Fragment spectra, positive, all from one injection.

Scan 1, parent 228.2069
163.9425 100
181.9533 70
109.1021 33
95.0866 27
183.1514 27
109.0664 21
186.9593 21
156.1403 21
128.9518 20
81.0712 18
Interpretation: Tentative composition C12H26N3O+. A better scan would help confirm this. It comes off at 171 s.

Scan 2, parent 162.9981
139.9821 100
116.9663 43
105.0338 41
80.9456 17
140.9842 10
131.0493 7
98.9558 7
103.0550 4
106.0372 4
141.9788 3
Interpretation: Likely inorganic or metal-containing ion. (p = 0.80). It comes off at 171 s.

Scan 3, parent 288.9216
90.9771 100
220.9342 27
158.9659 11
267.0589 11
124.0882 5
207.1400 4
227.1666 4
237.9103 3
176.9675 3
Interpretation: Likely inorganic or metal-containing ion. (p = 0.80). It comes off at 171 s.

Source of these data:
Instrument: Orbitrap (Q-Exactive)
Study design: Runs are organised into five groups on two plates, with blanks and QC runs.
Run type: blank
Repository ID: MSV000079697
